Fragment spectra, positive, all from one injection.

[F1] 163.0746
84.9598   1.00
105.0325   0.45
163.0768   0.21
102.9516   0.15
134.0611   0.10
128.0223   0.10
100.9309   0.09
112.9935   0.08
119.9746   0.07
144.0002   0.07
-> The ion is C10H11O2+. May be an in-source fragment. Much of the strong signal is not assigned to this ion. Elutes at 0.7 min.

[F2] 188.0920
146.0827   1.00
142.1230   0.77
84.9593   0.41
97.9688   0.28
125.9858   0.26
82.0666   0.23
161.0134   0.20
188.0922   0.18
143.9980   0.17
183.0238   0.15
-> Likely formula C8H13NO4 ([M+H]+, ion C8H14NO4+). Much of the strong signal is not assigned to this ion. Elutes at 0.8 min.

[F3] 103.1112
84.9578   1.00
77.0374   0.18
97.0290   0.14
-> The ion is C6H15O+. A better scan would help confirm this. Much of the strong signal is not assigned to this ion. Elutes at 1.0 min.

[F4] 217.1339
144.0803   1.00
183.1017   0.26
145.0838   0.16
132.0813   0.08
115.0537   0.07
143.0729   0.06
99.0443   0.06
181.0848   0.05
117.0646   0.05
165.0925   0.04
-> Likely formula C13H16N2O ([M+H]+, ion C13H17N2O+). A better scan would help confirm this. Elutes at 2.7 min.
Peak formulas, by exact mass: 144.0803 C10H10N+ (loss of C3H7NO); 132.0813 C9H10N+ (loss of C4H7NO); 115.0537 C9H7+
Structure candidates for C13H16N2O [M+H]+, most likely first: 1-[2-(1H-indol-3-yl)ethylamino]propan-2-one, CC(=O)CNCCc1c[nH]c2ccccc12 0.13; N-[2-(1H-indol-3-yl)ethyl]oxetan-3-amine, c1ccc2c(CCNC3COC3)c[nH]c2c1 0.08; C3:0 Tryptamine, CCC(=O)NCCc1c[nH]c2ccccc12 0.06; N-[2-(1H-indol-3-yl)ethyl]-3-methyloxiran-2-amine, CC1OC1NCCc1c[nH]c2ccccc12 0.05; Nb-Acetyl-Nb-methyltryptamine, CC(=O)N(C)CCc1c[nH]c2ccccc12 0.03; not listed 0.65

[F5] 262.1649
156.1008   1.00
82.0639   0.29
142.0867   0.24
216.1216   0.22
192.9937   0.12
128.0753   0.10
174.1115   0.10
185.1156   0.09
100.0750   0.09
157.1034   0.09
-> Tentative composition C12H24NO5+. A better scan would help confirm this. Elutes at 2.9 min.

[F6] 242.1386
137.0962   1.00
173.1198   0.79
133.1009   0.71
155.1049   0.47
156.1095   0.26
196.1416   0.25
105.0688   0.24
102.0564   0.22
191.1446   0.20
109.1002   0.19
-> Tentative composition C12H20NO4+. Elutes at 3.4 min.

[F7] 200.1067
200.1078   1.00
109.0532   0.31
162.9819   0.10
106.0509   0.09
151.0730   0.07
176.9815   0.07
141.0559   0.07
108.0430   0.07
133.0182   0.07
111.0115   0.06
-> Likely formula C13H13NO ([M+H]+, ion C13H14NO+). Elutes at 3.9 min.

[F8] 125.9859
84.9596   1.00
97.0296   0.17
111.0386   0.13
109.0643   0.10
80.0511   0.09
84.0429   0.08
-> Likely inorganic or metal-containing ion. Elutes at 4.7 min.

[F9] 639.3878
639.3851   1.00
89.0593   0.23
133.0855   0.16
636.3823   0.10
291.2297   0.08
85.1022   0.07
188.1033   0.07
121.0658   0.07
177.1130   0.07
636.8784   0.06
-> Tentative composition C36H56NaO8+. Elutes at 5.7 min.
Peak formulas, by exact mass: 639.3851 C36H56NaO8+ precursor; 291.2297 C17H32NaO2+; 121.0658 C8H9O+; 85.1022 C6H13+

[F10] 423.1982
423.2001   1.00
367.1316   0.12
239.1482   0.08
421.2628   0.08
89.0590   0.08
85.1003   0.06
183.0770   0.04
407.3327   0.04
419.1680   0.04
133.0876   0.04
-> The ion is C20H32NaO8+. This ion alone may not settle the call. Elutes at 5.7 min.

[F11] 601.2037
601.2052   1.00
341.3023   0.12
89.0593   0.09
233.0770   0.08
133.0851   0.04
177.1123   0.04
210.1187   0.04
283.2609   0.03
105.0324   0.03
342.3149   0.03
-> Small ions: 89.0593 C4H9O2+. Often a marker: 89.0593 (polyethylene glycol unit); isomers are possible. Elutes at 5.9 min.

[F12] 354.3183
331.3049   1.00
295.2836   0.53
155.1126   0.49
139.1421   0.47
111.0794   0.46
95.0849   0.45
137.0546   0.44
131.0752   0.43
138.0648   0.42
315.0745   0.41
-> Small ions: 95.0849 C7H11+. Elutes at 6.9 min.

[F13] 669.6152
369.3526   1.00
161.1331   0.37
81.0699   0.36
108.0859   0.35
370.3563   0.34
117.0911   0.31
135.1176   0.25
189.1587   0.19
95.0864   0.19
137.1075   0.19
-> Tentative composition C45H81O3+. A better scan would help confirm this. Elutes at 8.4 min.
Peak formulas, by exact mass: 369.3526 C27H45+; 161.1331 C12H17+; 135.1176 C10H15+; 117.0911 C6H13O2+; 95.0864 C7H11+; 81.0699 C6H9+
Structure candidates for C45H80O3 [M+H]+, most likely first: CCCCCCC(O)CCCCCCCCCCC(=O)OC1CCC2(C)C(=CCC3C2CCC2(C)C(C(C)CCCC(C)C)CCC32)C1 0.23; CCCCCCCCCCCCCCCCCOC(=O)OC1CCC2(C)C(=CCC3C2CCC2(C)C(C(C)CCCC(C)C)CCC32)C1 0.06; CC(C)CCCC(C)C1CCC2C3CC=C4CC(OC(=O)CCCCCCCCCCCCCCCCCO)CCC4(C)C3CCC12C 0.05; not listed 0.66

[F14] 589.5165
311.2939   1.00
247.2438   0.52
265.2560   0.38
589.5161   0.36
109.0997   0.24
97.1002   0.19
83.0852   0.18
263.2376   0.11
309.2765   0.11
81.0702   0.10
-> Likely formula C36H70O4 ([M+Na]+, ion C36H70NaO4+). Elutes at 8.9 min.
Peak formulas, by exact mass: 589.5161 C36H70NaO4+ precursor; 311.2939 C20H39O2+; 309.2765 C18H38NaO2+; 263.2376 C18H31O+; 97.1002 C7H13+; 83.0852 C6H11+; 81.0702 C6H9+

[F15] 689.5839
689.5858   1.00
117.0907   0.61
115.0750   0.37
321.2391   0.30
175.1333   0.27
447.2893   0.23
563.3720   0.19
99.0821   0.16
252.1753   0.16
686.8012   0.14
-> Unassigned. Elutes at 8.9 min.

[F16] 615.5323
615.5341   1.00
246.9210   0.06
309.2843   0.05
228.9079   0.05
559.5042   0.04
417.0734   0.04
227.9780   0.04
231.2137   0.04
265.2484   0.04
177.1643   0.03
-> Tentative composition C38H72NaO4+. This ion alone may not settle the call. Elutes at 9.3 min.

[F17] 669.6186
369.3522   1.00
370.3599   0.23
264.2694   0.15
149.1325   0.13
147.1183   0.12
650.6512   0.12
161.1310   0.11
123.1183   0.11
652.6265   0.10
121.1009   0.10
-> Likely formula C45H80O3 ([M+H]+, ion C45H81O3+). Elutes at 9.4 min.
Peak formulas, by exact mass: 370.3599 C27H46+•; 369.3522 C27H45+; 149.1325 C11H17+; 121.1009 C9H13+
Structure candidates for C45H80O3 [M+H]+, most likely first: CCCCCCC(O)CCCCCCCCCCC(=O)OC1CCC2(C)C(=CCC3C2CCC2(C)C(C(C)CCCC(C)C)CCC32)C1 0.29; CCCCCCCCCCCCCCCCCOC(=O)OC1CCC2(C)C(=CCC3C2CCC2(C)C(C(C)CCCC(C)C)CCC32)C1 0.15; CC(C)CCCC(C)C1CCC2C3CC=C4CC(OC(=O)CCCCCCCCCCCCCCCCCO)CCC4(C)C3CCC12C 0.08; CCCCCCCCCCCCCCCCC(O)C(=O)OC1CCC2(C)C(=CCC3C2CCC2(C)C(C(C)CCCC(C)C)CCC32)C1 0.03; not listed 0.45

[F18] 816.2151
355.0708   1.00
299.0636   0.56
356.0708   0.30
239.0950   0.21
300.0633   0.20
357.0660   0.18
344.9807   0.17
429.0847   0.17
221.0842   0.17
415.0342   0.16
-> Likely siloxane background ion. Elutes at 9.5 min.

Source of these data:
Organism: Homo sapiens
Mass spectrometer: maXis
Preparation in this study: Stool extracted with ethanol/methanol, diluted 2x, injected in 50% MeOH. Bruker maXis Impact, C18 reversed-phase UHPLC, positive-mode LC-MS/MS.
Run details: material: stool; clinical group: born by C-section; extract: 90% EtOH; treatment: antibiotic use within <1 month
Project: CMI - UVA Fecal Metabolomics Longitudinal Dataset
